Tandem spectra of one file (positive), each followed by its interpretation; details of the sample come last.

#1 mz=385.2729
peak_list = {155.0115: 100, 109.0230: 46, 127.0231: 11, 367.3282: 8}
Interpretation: The ion is C25H37O3+. A better scan would help confirm this. tR 20.0 min.

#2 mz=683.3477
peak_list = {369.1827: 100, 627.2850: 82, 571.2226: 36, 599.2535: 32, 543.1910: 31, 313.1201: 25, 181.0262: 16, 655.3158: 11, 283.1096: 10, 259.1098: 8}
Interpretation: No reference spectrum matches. Formula candidates: C35H57O9P2+ (100% of fragment height). Neutral losses: C2H4 to 655.3158, C4H8 to 627.2850. tR 25.1 min.

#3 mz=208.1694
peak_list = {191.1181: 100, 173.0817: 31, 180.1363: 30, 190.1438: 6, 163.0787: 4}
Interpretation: Tentative composition C13H22NO+. Some main peaks are unassigned, so the spectrum may be mixed. tR 28.1 min.

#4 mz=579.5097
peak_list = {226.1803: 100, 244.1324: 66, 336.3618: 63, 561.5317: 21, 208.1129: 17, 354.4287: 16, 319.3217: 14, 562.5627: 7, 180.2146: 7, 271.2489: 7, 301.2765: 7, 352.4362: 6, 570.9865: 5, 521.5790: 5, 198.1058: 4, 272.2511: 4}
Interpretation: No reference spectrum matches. Formula candidates: C35H67N2O4+ (49% of fragment height). Top candidate: [M+H]+ of C35H66N2O4. If C35H67N2O4+: assigned ions: 336.3618 C23H46N+, 244.1324 C15H18NO2+, 226.1803 C13H24NO2+, 208.1129 C15H14N+. tR 22.7 min.

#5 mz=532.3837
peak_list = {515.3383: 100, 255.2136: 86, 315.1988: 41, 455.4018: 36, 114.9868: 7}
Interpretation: The ion is C28H54NO8+. A better scan would help confirm this. Some main peaks are unassigned, so the spectrum may be mixed. tR 25.8 min.

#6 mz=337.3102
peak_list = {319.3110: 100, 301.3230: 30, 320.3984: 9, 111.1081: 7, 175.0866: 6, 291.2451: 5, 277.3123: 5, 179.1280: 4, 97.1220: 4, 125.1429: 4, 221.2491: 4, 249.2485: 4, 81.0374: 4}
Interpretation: The ion is C22H41O2+. A better scan would help confirm this. Some main peaks are unassigned, so the spectrum may be mixed. tR 23.6 min.

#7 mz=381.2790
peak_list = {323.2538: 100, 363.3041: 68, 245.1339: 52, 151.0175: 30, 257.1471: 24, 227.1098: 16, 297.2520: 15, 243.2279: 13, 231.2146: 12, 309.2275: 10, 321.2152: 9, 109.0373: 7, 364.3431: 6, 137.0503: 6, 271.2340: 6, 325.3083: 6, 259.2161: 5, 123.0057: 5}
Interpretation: Tentative composition C26H37O2+. A better scan would help confirm this. Some main peaks are unassigned, so the spectrum may be mixed. tR 26.9 min.

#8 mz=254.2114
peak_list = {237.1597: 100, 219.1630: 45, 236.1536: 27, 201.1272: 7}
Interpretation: The ion is C15H28NO2+. A better scan would help confirm this. Some main peaks are unassigned, so the spectrum may be mixed. tR 26.3 min.

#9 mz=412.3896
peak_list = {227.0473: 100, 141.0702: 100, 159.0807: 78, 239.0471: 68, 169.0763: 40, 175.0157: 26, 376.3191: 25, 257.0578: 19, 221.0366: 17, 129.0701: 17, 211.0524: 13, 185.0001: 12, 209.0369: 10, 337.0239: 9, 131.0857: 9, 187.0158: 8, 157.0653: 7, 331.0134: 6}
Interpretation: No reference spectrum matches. No formula scored well. Fragments with one fitting formula: 141.0702 C11H9+, 131.0857 C10H11+, 129.0701 C10H9+. tR 23.2 min.

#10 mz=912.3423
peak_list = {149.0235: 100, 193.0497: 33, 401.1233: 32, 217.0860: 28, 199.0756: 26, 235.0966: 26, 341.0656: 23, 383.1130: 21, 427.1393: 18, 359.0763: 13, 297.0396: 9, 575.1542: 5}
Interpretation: Ion C49H54NO16+, likely [M+NH4]+ of C49H50O16; structure open. Confidence 0.86. tR 21.4 min.
Peak formulas, by exact mass: m/z 149.0235 C8H5O3+ | m/z 193.0497 C10H9O4+ | m/z 199.0756 C13H11O2+ | m/z 217.0860 C13H13O3+ | m/z 235.0966 C13H15O4+ | m/z 297.0396 C16H9O6+ | m/z 341.0656 C18H13O7+ | m/z 359.0763 C18H15O8+ | m/z 383.1130 C21H19O7+ | m/z 401.1233 C21H21O8+ | m/z 427.1393 C23H23O8+ | m/z 575.1542 C31H27O11+

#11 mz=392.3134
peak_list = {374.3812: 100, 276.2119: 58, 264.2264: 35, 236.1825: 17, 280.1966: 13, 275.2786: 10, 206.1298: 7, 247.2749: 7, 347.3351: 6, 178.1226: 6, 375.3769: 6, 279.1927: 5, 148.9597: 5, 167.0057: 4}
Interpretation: The ion is C22H43NNaO3+. This ion alone may not settle the call. tR 20.3 min.

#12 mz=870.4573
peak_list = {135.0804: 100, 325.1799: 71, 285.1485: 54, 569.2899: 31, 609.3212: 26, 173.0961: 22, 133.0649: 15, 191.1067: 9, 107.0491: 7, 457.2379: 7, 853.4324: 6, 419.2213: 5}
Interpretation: Ion C54H64NO9+, likely [M+NH4]+ of C54H60O9; structure open. Likely class: Benzene and substituted derivatives. Confidence 0.82. tR 21.2 min.
Candidates for C54H60O9 [M+NH4]+, with the chance of each: CC1(C)c2ccc(cc2)OCC(O)COc2ccc(cc2)C(C)(C)c2ccc(cc2)OCC(O)COc2ccc(cc2)C(C)(C)c2ccc(cc2)OCC(O)COc2ccc1cc2: 0.16 | CC(C)(c1ccc(O)cc1)c1ccc(OCC(O)COc2ccc(C(C)(C)c3ccc(OCC(O)COc4ccc(C(C)(C)c5ccc(OCC6CO6)cc5)cc4)cc3)cc2)cc1 (in silico): 0.06 | C=C(C)c1ccccc1OCC(O)COc1ccc(C(C)(C)c2ccc(OCC(O)COc3ccc(C(C)(C)c4ccc(OCC(O)COc5ccccc5)cc4)cc3)cc2)cc1 (in silico): 0.03 | not listed: 0.75
Peak formulas, by exact mass: m/z 107.0491 C7H7O+ | m/z 133.0649 C9H9O+ | m/z 135.0804 C9H11O+ | m/z 173.0961 C12H13O+ | m/z 191.1067 C12H15O2+ | m/z 285.1485 C18H21O3+ | m/z 325.1799 C21H25O3+ | m/z 419.2213 C27H31O4+ | m/z 457.2379 C30H33O4+ | m/z 569.2899 C36H41O6+ | m/z 609.3212 C39H45O6+ | m/z 853.4324 C54H61O9+ loss of NH3

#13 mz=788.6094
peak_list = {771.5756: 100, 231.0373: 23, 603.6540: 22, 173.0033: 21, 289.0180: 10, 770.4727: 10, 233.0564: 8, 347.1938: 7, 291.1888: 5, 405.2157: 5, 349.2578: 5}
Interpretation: Tentative composition C40H86NO13+. A better scan would help confirm this. tR 20.3 min.

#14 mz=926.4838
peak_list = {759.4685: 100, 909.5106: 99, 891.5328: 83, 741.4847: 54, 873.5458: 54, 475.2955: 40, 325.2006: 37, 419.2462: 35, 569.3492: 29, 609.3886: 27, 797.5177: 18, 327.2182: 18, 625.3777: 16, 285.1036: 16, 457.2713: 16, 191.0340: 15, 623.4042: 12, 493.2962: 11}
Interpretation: The ion is C57H68NO10+. A better scan would help confirm this. tR 20.9 min.

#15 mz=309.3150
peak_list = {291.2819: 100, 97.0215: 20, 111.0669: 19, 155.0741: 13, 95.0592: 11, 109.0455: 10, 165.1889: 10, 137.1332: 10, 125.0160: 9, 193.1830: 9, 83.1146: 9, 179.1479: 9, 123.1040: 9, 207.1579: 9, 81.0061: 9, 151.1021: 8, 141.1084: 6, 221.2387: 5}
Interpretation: The ion is C21H41O+. A better scan would help confirm this. Some main peaks are unassigned, so the spectrum may be mixed. tR 24.1 min.

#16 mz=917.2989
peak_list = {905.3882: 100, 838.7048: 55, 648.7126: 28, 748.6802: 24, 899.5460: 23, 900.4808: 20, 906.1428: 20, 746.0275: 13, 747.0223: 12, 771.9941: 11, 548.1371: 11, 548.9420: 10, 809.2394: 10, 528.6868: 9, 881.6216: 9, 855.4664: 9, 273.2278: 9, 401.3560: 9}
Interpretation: Tentative composition C49H50NaO16+. This ion alone may not settle the call. tR 21.0 min.

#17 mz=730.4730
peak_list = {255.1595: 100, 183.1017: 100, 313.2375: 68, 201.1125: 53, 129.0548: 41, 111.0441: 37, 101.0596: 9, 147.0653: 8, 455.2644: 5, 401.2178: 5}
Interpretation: Tentative composition C38H68NO12+. Confidence 0.66. tR 23.7 min.
Peak formulas, by exact mass: m/z 101.0596 C5H9O2+ | m/z 111.0441 C6H7O2+ | m/z 129.0548 C6H9O3+ | m/z 147.0653 C6H11O4+ | m/z 183.1017 C10H15O3+ | m/z 201.1125 C10H17O4+ | m/z 255.1595 C14H23O4+ | m/z 313.2375 C18H33O4+ | m/z 401.2178 C20H33O8+ | m/z 455.2644 C24H39O8+

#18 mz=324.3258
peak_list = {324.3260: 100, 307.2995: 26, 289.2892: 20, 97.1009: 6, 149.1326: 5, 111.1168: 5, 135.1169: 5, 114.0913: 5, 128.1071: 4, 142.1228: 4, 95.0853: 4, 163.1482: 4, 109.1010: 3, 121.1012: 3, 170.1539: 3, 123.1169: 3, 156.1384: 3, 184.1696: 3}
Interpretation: Ion C21H42NO+, likely [M+H]+ of C21H41NO; structure open. Confidence 0.94. tR 20.3 min.
Peak formulas, by exact mass: m/z 95.0853 C7H11+ | m/z 97.1009 C7H13+ | m/z 109.1010 C8H13+ | m/z 111.1168 C8H15+ | m/z 114.0913 C6H12NO+ | m/z 121.1012 C9H13+ | m/z 123.1169 C9H15+ | m/z 128.1071 C7H14NO+ | m/z 135.1169 C10H15+ | m/z 142.1228 C8H16NO+ | m/z 149.1326 C11H17+ | m/z 156.1384 C9H18NO+ | m/z 163.1482 C12H19+ | m/z 170.1539 C10H20NO+ | m/z 184.1696 C11H22NO+ | m/z 289.2892 C21H37+ loss of H2O + NH3 | m/z 307.2995 C21H39O+ loss of NH3 | m/z 324.3260 C21H42NO+ (precursor)

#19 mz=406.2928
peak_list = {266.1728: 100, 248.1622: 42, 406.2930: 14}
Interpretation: Tentative composition C22H41NNaO4+. Confidence 0.65. tR 26.6 min.
Peak formulas, by exact mass: m/z 248.1622 C13H23NNaO2+ | m/z 266.1728 C13H25NNaO3+ | m/z 406.2930 C22H41NNaO4+ (precursor)

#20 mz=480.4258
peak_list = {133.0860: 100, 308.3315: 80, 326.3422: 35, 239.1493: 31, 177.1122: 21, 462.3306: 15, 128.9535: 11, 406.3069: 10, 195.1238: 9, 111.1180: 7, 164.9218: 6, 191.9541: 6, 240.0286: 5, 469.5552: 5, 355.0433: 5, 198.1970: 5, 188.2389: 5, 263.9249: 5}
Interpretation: Tentatively 2-[2-[2-[2-(2-hexadecoxyethoxy)ethoxy]ethoxy]ethoxy]ethanol, CCCCCCCCCCCCCCCCOCCOCCOCCOCCOCCO or a related isomer (C26H54O6, [M+NH4]+). Confidence 0.52. tR 29.4 min.
Candidates for C26H54O6 [M+NH4]+, with the chance of each: 2-[2-[2-[2-(2-hexadecoxyethoxy)ethoxy]ethoxy]ethoxy]ethanol, CCCCCCCCCCCCCCCCOCCOCCOCCOCCOCCO: 0.52 | not listed: 0.48
Peak formulas, by exact mass: m/z 239.1493 C10H23O6+

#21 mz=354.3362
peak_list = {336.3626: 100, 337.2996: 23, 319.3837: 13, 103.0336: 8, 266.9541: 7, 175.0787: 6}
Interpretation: The ion is C22H44NO2+. A better scan would help confirm this. Some main peaks are unassigned, so the spectrum may be mixed. tR 20.2 min.

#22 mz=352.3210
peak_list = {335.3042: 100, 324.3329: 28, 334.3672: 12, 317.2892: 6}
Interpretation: The ion is C22H42NO2+. A better scan would help confirm this. Some main peaks are unassigned, so the spectrum may be mixed. tR 20.8 min.

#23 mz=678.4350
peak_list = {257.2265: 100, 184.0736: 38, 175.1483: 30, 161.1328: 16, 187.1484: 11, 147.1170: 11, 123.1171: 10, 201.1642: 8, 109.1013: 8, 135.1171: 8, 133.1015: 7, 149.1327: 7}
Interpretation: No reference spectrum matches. Formula candidates: C41H60NO7+ (100% of fragment height); C34H65NO10P+ (100% of fragment height). Fragments with one fitting formula: 161.1328 C12H17+, 149.1327 C11H17+, 147.1170 C11H15+, 135.1171 C10H15+, 133.1015 C10H13+, 123.1171 C9H15+, 109.1013 C8H13+. tR 24.7 min.

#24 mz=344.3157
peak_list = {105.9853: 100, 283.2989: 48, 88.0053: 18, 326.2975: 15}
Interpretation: The ion is C20H42NO3+. Some main peaks are unassigned, so the spectrum may be mixed. tR 22.1 min.

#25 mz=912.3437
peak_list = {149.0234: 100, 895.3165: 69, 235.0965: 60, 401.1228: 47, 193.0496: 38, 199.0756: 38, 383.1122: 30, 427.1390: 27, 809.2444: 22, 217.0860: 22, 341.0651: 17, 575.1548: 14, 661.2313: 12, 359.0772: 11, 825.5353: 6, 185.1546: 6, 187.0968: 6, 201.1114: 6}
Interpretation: Ion C49H54NO16+, likely [M+NH4]+ of C49H50O16; structure open. Confidence 0.85. tR 22.6 min.
Peak formulas, by exact mass: m/z 149.0234 C8H5O3+ | m/z 185.1546 C11H21O2+ | m/z 187.0968 C9H15O4+ | m/z 193.0496 C10H9O4+ | m/z 199.0756 C13H11O2+ | m/z 201.1114 C10H17O4+ | m/z 217.0860 C13H13O3+ | m/z 235.0965 C13H15O4+ | m/z 341.0651 C18H13O7+ | m/z 359.0772 C18H15O8+ | m/z 383.1122 C21H19O7+ | m/z 401.1228 C21H21O8+ | m/z 427.1390 C23H23O8+ | m/z 575.1548 C31H27O11+ | m/z 661.2313 C39H35NO9+• | m/z 809.2444 C44H41O15+ | m/z 895.3165 C49H51O16+ loss of NH3

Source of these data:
Organism or sample type: Homo sapiens
Mass spectrometer: LTQ Orbitrap Velos
Treatment: icMERS-CoV infection
Time: 12 hours
Material: Calu-3 2B4 cells
Method: lipidomics, positive mode
Study: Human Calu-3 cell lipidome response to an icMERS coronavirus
